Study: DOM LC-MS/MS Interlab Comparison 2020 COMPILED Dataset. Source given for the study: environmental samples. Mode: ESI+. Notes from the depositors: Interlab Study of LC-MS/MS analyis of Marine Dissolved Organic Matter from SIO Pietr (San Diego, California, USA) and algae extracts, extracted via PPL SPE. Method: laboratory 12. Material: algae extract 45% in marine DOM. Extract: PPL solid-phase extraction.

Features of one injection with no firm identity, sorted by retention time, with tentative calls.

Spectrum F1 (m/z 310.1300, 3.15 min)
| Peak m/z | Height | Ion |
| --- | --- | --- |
| 70.0662 | 111 | C4H8N+ |
| 84.0819 | 119 | C5H10N+ |
| 117.0556 | 103 | C5H9O3+ |
| 124.0767 | 220 | C7H10NO+ |
| 124.1129 | 285 | C8H14N+ |
| 131.0862 | 159 | C10H11+ |
| 136.0765 | 137 | C8H10NO+ |
| 150.0921 | 110 | C9H12NO+ |
| 178.0875 | 111 | C10H12NO2+ |
| 220.0982 | 158 | C12H14NO3+ loss of C3H6O3 |
| 232.0971 | 137 | C13H14NO3+ loss of C2H6O3 |
| 246.1136 | 172 | C14H16NO3+ loss of CH2O2 + H2O |
| 247.1086 | 103 |  |
| 247.1456 | 134 |  |
| 249.1263 | 162 |  |
| 263.1418 | 107 |  |
| 264.1228 | 148 |  |
| 265.1198 | 243 |  |
| 274.1092 | 119 | C15H16NO4+ loss of 2 H2O |
| 275.1042 | 152 |  |
| 291.0991 | 193 |  |
| 291.1358 | 285 |  |
| 292.0846 | 132 |  |
| 292.1205 | 417 | C15H18NO5+ loss of H2O |
| 293.1154 | 401 |  |
| 293.1509 | 257 |  |
| 294.0982 | 131 | C14H16NO6+ loss of CH4 |
| 310.1309 | 999 | C15H20NO6+ (precursor) |
Best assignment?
Ion formula probably C15H20NO6+. (p = 0.87)

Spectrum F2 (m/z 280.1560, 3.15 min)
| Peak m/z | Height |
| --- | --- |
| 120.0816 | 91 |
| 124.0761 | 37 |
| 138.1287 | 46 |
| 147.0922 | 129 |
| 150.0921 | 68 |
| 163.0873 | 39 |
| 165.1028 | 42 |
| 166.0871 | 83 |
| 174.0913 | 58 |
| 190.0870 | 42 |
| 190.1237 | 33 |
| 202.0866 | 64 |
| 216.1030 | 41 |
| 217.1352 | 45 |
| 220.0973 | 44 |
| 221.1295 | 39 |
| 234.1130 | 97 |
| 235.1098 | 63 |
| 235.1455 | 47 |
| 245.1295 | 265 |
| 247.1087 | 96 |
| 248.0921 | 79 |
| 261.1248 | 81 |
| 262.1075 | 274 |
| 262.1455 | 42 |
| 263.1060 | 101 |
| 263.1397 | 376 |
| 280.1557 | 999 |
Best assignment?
Ion formula probably C15H22NO4+.

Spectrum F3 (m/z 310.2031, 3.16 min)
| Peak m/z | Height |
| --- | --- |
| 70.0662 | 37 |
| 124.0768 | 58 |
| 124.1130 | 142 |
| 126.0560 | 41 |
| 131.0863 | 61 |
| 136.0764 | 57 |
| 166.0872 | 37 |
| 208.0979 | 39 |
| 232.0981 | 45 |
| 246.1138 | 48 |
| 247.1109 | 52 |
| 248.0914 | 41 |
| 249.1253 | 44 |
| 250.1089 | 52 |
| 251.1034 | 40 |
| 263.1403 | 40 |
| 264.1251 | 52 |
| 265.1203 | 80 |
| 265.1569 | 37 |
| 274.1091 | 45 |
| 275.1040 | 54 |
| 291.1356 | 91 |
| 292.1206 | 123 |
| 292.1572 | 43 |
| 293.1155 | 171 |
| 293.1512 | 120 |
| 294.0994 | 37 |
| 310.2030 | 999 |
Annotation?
Fragments with one fitting formula: 131.0863 C10H11+, 126.0560 C6H8NO2+, 124.1130 C8H14N+, 124.0768 C7H10NO+, 70.0662 C4H8N+. Formula: undetermined. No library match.

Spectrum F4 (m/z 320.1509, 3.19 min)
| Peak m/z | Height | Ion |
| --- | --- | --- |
| 70.0663 | 34 | C4H8N+ |
| 83.0503 | 26 | C5H7O+ |
| 95.0503 | 31 | C6H7O+ |
| 136.0766 | 34 | C8H10NO+ |
| 164.1444 | 27 | C11H18N+ |
| 180.1026 | 30 | C10H14NO2+ |
| 202.0877 | 27 | C12H12NO2+ |
| 230.1551 | 82 | C15H20NO+ loss of C2H2O4 |
| 232.0981 | 29 | C13H14NO3+ loss of C4H8O2 |
| 256.1350 | 35 | C16H18NO2+ loss of CH2O2 + H2O |
| 258.1503 | 80 | C16H20NO2+ loss of CH2O3 |
| 259.1070 | 31 |  |
| 261.0906 | 30 |  |
| 261.1247 | 32 |  |
| 275.1026 | 59 |  |
| 275.1387 | 68 |  |
| 277.1198 | 34 |  |
| 277.1574 | 31 |  |
| 284.1301 | 36 | C17H18NO3+ loss of 2 H2O |
| 285.0888 | 30 |  |
| 289.1201 | 73 |  |
| 301.1193 | 51 |  |
| 302.1085 | 37 |  |
| 302.1419 | 140 | C17H20NO4+ loss of H2O |
| 303.0985 | 87 |  |
| 303.1360 | 151 |  |
| 303.1712 | 28 |  |
| 320.1519 | 999 | C17H22NO5+ (precursor) |
Identity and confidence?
Ion C17H22NO5+, likely [M+H]+ of C17H21NO5; structure open. (p = 0.81)

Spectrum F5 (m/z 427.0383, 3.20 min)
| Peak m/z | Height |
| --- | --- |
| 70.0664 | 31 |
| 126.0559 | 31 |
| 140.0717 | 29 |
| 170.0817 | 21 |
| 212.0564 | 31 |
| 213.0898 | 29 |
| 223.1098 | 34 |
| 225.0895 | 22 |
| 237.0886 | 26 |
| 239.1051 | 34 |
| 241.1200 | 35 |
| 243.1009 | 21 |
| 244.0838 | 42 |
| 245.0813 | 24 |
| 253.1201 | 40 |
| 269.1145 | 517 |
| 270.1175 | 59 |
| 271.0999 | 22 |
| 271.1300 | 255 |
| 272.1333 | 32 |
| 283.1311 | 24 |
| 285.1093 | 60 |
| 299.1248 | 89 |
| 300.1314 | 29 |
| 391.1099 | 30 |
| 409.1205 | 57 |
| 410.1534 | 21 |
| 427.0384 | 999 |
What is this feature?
Fragments with one fitting formula: 140.0717 C7H10NO2+, 126.0559 C6H8NO2+, 70.0664 C4H8N+. Formula: undetermined. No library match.

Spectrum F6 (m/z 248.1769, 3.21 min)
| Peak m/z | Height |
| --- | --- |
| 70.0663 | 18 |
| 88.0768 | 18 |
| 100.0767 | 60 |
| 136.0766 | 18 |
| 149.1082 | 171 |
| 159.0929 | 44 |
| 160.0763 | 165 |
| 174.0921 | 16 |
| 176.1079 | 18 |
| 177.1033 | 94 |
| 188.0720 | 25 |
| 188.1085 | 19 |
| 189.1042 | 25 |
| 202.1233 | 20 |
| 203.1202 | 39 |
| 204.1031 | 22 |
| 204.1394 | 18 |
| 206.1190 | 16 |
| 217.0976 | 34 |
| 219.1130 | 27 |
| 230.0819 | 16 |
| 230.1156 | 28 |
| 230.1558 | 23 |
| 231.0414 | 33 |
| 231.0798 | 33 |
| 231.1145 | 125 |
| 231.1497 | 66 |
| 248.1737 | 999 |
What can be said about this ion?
Neutral losses: NH3 to 231.1497, C2H7N to 203.1202, C3H9N to 189.1042. Fragments with one fitting formula: 159.0929 C10H11N2+, 149.1082 C9H13N2+, 100.0767 C5H10NO+, 88.0768 C4H10NO+, 70.0663 C4H8N+. Formula: undetermined. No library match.

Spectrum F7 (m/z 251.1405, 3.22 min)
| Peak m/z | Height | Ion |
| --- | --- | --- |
| 88.0403 | 60 | C3H6NO2+ |
| 122.0608 | 44 | C7H8NO+ |
| 138.0562 | 38 | C7H8NO2+ |
| 140.0713 | 111 | C7H10NO2+ |
| 146.0606 | 44 | C9H8NO+ |
| 150.0920 | 37 | C9H12NO+ |
| 168.1024 | 38 | C9H14NO2+ loss of C4H5NO |
| 176.1077 | 46 | C11H14NO+ loss of C2H5NO2 |
| 178.0867 | 57 | C10H12NO2+ loss of C3H7NO |
| 188.1078 | 57 | C12H14NO+ loss of CH5NO2 |
| 190.1235 | 45 | C12H16NO+ loss of CH3NO2 |
| 192.1025 | 49 | C11H14NO2+ loss of C2H5NO |
| 205.1367 | 49 |  |
| 206.0807 | 48 |  |
| 206.1187 | 92 | C12H16NO2+ loss of CH3NO |
| 207.1144 | 36 | C11H15N2O2+ loss of C2H4O |
| 214.1076 | 48 |  |
| 215.0833 | 177 |  |
| 215.1189 | 264 | C13H15N2O+ loss of 2 H2O |
| 216.1031 | 196 | C13H14NO2+ loss of H2O + NH3 |
| 219.1143 | 48 | C12H15N2O2+ loss of CH4O |
| 220.0978 | 40 | C12H14NO3+ loss of CH5N |
| 233.0933 | 597 |  |
| 233.1297 | 269 | C13H17N2O2+ loss of H2O |
| 234.0781 | 57 |  |
| 234.1138 | 342 | C13H16NO3+ loss of NH3 |
| 234.1477 | 35 |  |
| 251.1410 | 999 | C13H19N2O3+ (precursor) |
Identity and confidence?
Ion formula C13H19N2O3+; adduct and structure open. (p = 1.00)

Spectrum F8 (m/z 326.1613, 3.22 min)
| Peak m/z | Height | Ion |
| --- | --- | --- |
| 70.0662 | 172 | C4H8N+ |
| 88.0405 | 87 | C3H6NO2+ |
| 98.0614 | 65 | C5H8NO+ |
| 119.0869 | 69 | C9H11+ |
| 124.0765 | 143 | C7H10NO+ |
| 136.0764 | 298 | C8H10NO+ |
| 140.0717 | 70 | C7H10NO2+ |
| 153.1027 | 119 |  |
| 168.1031 | 67 | C9H14NO2+ |
| 190.1604 | 92 | C13H20N+ |
| 218.1185 | 115 | C13H16NO2+ |
| 220.0970 | 90 | C12H14NO3+ |
| 234.1148 | 65 | C13H16NO3+ loss of C3H8O3 |
| 262.1068 | 133 |  |
| 264.1246 | 69 | C14H18NO4+ loss of C2H6O2 |
| 266.1415 | 75 | C14H20NO4+ loss of C2H4O2 |
| 278.1396 | 93 | C15H20NO4+ loss of CH4O2 |
| 279.1393 | 87 |  |
| 280.1182 | 107 | C14H18NO5+ loss of C2H6O |
| 281.1153 | 79 |  |
| 290.1061 | 96 |  |
| 307.1313 | 195 |  |
| 308.1165 | 234 |  |
| 308.1533 | 104 |  |
| 308.1863 | 99 |  |
| 309.1096 | 193 |  |
| 309.1474 | 146 |  |
| 326.1627 | 999 | C16H24NO6+ (precursor) |
Best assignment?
Ion formula probably C16H24NO6+. (p = 0.88)

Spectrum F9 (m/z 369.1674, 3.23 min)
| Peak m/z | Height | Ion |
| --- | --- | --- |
| 83.0504 | 73 | C5H7O+ |
| 109.0655 | 81 | C7H9O+ |
| 110.0610 | 81 | C6H8NO+ |
| 111.0447 | 74 | C6H7O2+ |
| 124.0765 | 86 | C7H10NO+ |
| 136.0624 | 75 |  |
| 166.0872 | 80 | C9H12NO2+ |
| 201.0916 | 74 | C13H13O2+ |
| 217.0871 | 68 | C13H13O3+ |
| 262.1072 | 116 |  |
| 263.1014 | 71 |  |
| 287.1015 | 78 | C12H17NO7+• |
| 305.1115 | 109 |  |
| 306.0990 | 133 | C15H16NO6+ loss of C2H9NO |
| 306.1364 | 78 | C16H20NO5+ loss of CH5NO2 |
| 319.1306 | 120 | C16H19N2O5+ loss of CH6O2 |
| 323.1249 | 118 | C15H19N2O6+ loss of C2H6O |
| 324.1087 | 90 | C15H18NO7+ loss of C2H7N |
| 333.1068 | 135 |  |
| 333.1463 | 94 | C17H21N2O5+ loss of 2 H2O |
| 334.0944 | 165 |  |
| 337.1420 | 101 | C16H21N2O6+ loss of CH4O |
| 350.1219 | 112 |  |
| 351.1205 | 384 |  |
| 351.1584 | 154 | C17H23N2O6+ loss of H2O |
| 352.0993 | 174 |  |
| 352.1440 | 117 |  |
| 369.1680 | 999 | C17H25N2O7+ (precursor) |
Which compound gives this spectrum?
Ion formula probably C17H25N2O7+. (p = 0.56)

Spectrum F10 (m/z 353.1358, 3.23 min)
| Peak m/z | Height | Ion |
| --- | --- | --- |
| 70.0663 | 121 | C4H8N+ |
| 110.0610 | 106 | C6H8NO+ |
| 124.0766 | 124 | C7H10NO+ |
| 136.0765 | 113 | C8H10NO+ |
| 138.0921 | 122 | C8H12NO+ |
| 164.0711 | 132 | C9H10NO2+ |
| 201.0924 | 98 | C13H13O2+ |
| 220.0984 | 143 | C12H14NO3+ |
| 244.0988 | 97 | C14H14NO3+ |
| 274.1093 | 102 | C15H16NO4+ loss of CH5NO3 |
| 275.1056 | 104 | C14H15N2O4+ loss of C2H6O3 |
| 289.1171 | 194 | C12H19NO7+• |
| 290.1030 | 225 | C15H16NO5+ loss of CH5NO2 |
| 291.1364 | 154 | C15H19N2O4+ loss of CH2O3 |
| 293.1156 | 142 | C14H17N2O5+ loss of C2H4O2 |
| 307.1292 | 255 | C15H19N2O5+ loss of CH2O2 |
| 308.1155 | 164 | C15H18NO6+ loss of CH3NO |
| 309.1466 | 124 | C15H21N2O5+ loss of CO2 |
| 317.1140 | 199 | C16H17N2O5+ loss of 2 H2O |
| 318.0989 | 194 | C16H16NO6+ loss of H2O + NH3 |
| 325.1887 | 120 |  |
| 334.1371 | 121 |  |
| 335.0884 | 178 |  |
| 335.1252 | 720 | C16H19N2O6+ loss of H2O |
| 335.1630 | 266 |  |
| 336.1104 | 285 | C16H18NO7+ loss of NH3 |
| 336.1480 | 150 |  |
| 353.1352 | 999 | C16H21N2O7+ (precursor) |
What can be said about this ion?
Ion formula probably C16H21N2O7+. (p = 0.60)

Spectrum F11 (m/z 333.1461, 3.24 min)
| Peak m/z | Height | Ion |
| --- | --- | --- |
| 70.0663 | 32 | C4H8N+ |
| 83.0502 | 29 | C5H7O+ |
| 84.0456 | 34 | C4H6NO+ |
| 86.0976 | 104 | C5H12N+ |
| 95.0503 | 30 | C6H7O+ |
| 99.0451 | 38 | C5H7O2+ |
| 135.0811 | 30 |  |
| 152.0715 | 28 | C8H10NO2+ |
| 241.0994 | 28 | C14H13N2O2+ loss of C3H8O3 |
| 242.1050 | 55 | C11H16NO5+ loss of C6H5N |
| 255.1142 | 55 | C15H15N2O2+ loss of C2H6O3 |
| 271.0733 | 32 | C14H11N2O4+ loss of C3H10O |
| 273.1249 | 70 | C15H17N2O3+ loss of C2H4O2 |
| 283.1101 | 33 | C16H15N2O3+ loss of CH6O2 |
| 287.1003 | 46 |  |
| 287.1363 | 49 |  |
| 288.1295 | 32 |  |
| 289.0826 | 29 | C14H13N2O5+ loss of C3H8 |
| 289.1193 | 46 | C15H17N2O4+ loss of C2H4O |
| 289.1563 | 43 | C16H21N2O3+ loss of CO2 |
| 301.1196 | 507 | C16H17N2O4+ loss of CH4O |
| 302.1238 | 64 |  |
| 315.0653 | 110 |  |
| 315.0982 | 62 |  |
| 315.1355 | 301 | C17H19N2O4+ loss of H2O |
| 316.1223 | 50 |  |
| 317.1170 | 29 |  |
| 333.1467 | 999 | C17H21N2O5+ (precursor) |
What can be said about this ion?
Ion formula probably C17H21N2O5+. (p = 0.88)

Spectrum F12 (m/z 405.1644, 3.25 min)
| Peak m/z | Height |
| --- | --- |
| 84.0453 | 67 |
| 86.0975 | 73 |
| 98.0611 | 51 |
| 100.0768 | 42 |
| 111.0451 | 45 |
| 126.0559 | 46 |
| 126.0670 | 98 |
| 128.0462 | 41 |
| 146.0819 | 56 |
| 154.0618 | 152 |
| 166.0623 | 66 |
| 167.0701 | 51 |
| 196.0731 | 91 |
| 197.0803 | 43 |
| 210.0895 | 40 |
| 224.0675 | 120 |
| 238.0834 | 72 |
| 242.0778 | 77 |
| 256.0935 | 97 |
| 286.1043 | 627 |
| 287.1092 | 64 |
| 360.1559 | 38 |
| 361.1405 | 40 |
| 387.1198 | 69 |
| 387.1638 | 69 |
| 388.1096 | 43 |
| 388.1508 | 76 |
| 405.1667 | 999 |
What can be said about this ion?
Fragments with one fitting formula: 154.0618 C6H8N3O2+, 146.0819 C6H12NO3+, 126.0559 C6H8NO2+, 111.0451 C6H7O2+, 100.0768 C5H10NO+, 98.0611 C5H8NO+, 86.0975 C5H12N+, 84.0453 C4H6NO+. Formula: undetermined. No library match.

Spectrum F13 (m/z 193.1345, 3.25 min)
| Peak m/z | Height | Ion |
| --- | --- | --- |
| 59.0503 | 19 | C3H7O+ |
| 91.0550 | 14 | C7H7+ |
| 93.0709 | 9 | C7H9+ |
| 95.0500 | 12 | C6H7O+ loss of C5H10N2 |
| 105.0707 | 20 | C8H9+ loss of C3H8N2O |
| 107.0864 | 11 | C8H11+ loss of C3H6N2O |
| 109.0769 | 14 | C6H9N2+ loss of C5H8O |
| 119.0863 | 20 | C9H11+ loss of C2H6N2O |
| 123.0814 | 9 |  |
| 133.0654 | 17 | C9H9O+ loss of C2H8N2 |
| 133.1021 | 15 |  |
| 135.0447 | 19 |  |
| 136.0760 | 11 | C8H10NO+ loss of C3H7N |
| 147.0812 | 17 | C10H11O+ loss of CH6N2 |
| 147.1174 | 18 |  |
| 148.0762 | 19 | C9H10NO+ loss of C2H7N |
| 148.1122 | 16 | C10H14N+ loss of CH3NO |
| 150.0918 | 11 | C9H12NO+ loss of C2H5N |
| 151.0872 | 14 | C8H11N2O+ loss of C3H6 |
| 152.0951 | 18 | C8H12N2O+• |
| 165.0667 | 20 |  |
| 166.0867 | 17 |  |
| 174.0923 | 14 |  |
| 175.0869 | 10 |  |
| 175.1251 | 12 |  |
| 176.0713 | 30 |  |
| 176.1076 | 77 | C11H14NO+ loss of NH3 |
| 193.1344 | 999 | C11H17N2O+ (precursor) |
What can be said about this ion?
Ion C11H17N2O+, likely [M+H]+ of C11H16N2O; structure open. (p = 0.87)

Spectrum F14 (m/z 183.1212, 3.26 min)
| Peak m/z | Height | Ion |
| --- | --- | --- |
| 67.0554 | 31 | C5H7+ |
| 69.0711 | 29 | C5H9+ |
| 79.0553 | 24 | C6H7+ |
| 81.0710 | 79 | C6H9+ |
| 87.0274 | 416 | C4H7S+ loss of C7H12 |
| 93.0709 | 72 | C7H9+ loss of C4H10S |
| 95.0501 | 17 |  |
| 95.0865 | 50 | C7H11+ loss of C4H8S |
| 101.0429 | 125 | C5H9S+ loss of C6H10 |
| 107.0864 | 30 | C8H11+ loss of C3H8S |
| 110.0610 | 20 |  |
| 113.0428 | 35 | C6H9S+ loss of C5H10 |
| 113.9646 | 38 |  |
| 121.1020 | 17 |  |
| 123.0813 | 26 |  |
| 124.0765 | 43 |  |
| 124.1129 | 65 |  |
| 125.0605 | 20 |  |
| 127.0583 | 564 | C7H11S+ loss of C4H8 |
| 128.0621 | 29 |  |
| 131.9751 | 30 |  |
| 138.0919 | 21 |  |
| 142.0870 | 26 |  |
| 149.1334 | 27 | C11H17+ loss of H2S |
| 152.0715 | 18 |  |
| 165.1394 | 21 |  |
| 166.0505 | 38 |  |
| 183.1214 | 999 | C11H19S+ (precursor) |
Identity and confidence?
Ion formula probably C11H19S+. (p = 0.76)

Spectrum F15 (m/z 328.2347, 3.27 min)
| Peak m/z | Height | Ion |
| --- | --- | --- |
| 58.0662 | 64 |  |
| 70.0662 | 86 |  |
| 72.0819 | 58 |  |
| 83.0503 | 107 | C5H7O+ |
| 84.0819 | 92 |  |
| 86.0975 | 118 |  |
| 87.0450 | 71 | C4H7O2+ |
| 89.0608 | 999 | C4H9O2+ |
| 95.0501 | 46 | C6H7O+ |
| 99.0450 | 48 | C5H7O2+ |
| 110.0611 | 51 |  |
| 116.0716 | 61 |  |
| 124.0765 | 62 |  |
| 133.0867 | 643 |  |
| 136.0764 | 55 |  |
| 177.1131 | 272 | C8H17O4+ |
| 239.1489 | 58 | C10H23O6+ loss of C4H11NO |
| 264.0889 | 60 |  |
| 268.1305 | 46 |  |
| 283.1764 | 871 | C12H27O7+ loss of C2H7N |
| 284.1812 | 80 |  |
| 292.0835 | 50 |  |
| 292.1201 | 75 |  |
| 309.1470 | 50 |  |
| 310.0934 | 67 |  |
| 310.1300 | 122 |  |
| 310.1674 | 47 |  |
| 311.1296 | 60 |  |
Identity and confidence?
Ion formula probably C14H34NO7+. (p = 0.58).
Possible structures for C14H30O7 [M+NH4]+ (probability): CCOCCOCCOCCOCCOCCOCCO: 15% | CCC(O)COCCOCCOCCOCCOCCO: 4% | something else: 81%

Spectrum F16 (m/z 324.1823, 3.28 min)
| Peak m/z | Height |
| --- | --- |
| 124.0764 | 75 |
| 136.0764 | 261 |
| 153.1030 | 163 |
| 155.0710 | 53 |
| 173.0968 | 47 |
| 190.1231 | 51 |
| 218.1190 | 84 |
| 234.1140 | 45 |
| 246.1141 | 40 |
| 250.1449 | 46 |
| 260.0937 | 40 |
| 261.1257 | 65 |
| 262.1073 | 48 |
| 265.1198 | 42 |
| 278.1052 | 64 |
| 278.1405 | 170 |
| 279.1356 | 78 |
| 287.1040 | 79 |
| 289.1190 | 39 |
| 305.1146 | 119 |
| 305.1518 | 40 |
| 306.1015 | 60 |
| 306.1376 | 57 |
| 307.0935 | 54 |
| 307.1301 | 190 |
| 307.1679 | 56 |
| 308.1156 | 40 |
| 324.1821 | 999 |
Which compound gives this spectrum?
Neutral losses: C2H6O to 278.1405. Formula: undetermined. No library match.

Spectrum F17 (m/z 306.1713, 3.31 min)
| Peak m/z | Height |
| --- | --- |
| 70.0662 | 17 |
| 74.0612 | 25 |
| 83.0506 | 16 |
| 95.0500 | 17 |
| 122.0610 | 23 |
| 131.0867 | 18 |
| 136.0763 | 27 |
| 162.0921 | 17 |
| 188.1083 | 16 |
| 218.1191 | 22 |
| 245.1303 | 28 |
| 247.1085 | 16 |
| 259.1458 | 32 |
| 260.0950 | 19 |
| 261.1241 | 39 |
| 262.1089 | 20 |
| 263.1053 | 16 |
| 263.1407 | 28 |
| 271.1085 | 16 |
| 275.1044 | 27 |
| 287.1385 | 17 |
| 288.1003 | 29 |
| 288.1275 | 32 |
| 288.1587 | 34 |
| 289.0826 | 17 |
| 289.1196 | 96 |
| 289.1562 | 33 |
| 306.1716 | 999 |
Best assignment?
Ion formula probably C17H24NO4+.

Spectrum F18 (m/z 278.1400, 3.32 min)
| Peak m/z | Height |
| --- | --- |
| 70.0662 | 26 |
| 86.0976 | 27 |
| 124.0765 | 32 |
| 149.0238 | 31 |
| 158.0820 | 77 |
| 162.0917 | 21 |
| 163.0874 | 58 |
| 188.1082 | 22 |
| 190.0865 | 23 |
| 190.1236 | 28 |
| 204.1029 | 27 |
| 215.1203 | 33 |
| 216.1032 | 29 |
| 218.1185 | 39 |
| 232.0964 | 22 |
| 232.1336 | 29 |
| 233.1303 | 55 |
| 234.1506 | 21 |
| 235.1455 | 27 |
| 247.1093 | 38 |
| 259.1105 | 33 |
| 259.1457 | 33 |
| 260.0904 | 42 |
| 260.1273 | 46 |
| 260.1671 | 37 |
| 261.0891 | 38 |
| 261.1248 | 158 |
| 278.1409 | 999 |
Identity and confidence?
Ion formula probably C15H20NO4+.

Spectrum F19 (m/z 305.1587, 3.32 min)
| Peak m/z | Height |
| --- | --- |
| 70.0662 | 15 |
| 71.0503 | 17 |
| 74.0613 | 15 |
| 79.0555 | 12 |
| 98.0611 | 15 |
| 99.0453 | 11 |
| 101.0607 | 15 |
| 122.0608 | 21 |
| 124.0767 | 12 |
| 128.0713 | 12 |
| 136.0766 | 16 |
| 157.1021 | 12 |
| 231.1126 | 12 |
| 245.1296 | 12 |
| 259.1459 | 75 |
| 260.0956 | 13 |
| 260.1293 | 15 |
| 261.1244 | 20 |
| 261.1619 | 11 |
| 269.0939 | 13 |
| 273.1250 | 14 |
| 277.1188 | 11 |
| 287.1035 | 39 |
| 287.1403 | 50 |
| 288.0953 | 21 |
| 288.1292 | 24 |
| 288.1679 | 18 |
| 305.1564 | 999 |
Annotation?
Fragments with one fitting formula: 157.1021 C12H13+, 124.0767 C7H10NO+, 101.0607 C5H9O2+, 99.0453 C5H7O2+, 98.0611 C5H8NO+, 79.0555 C6H7+, 74.0613 C3H8NO+, 71.0503 C4H7O+, 70.0662 C4H8N+. Formula: undetermined. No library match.
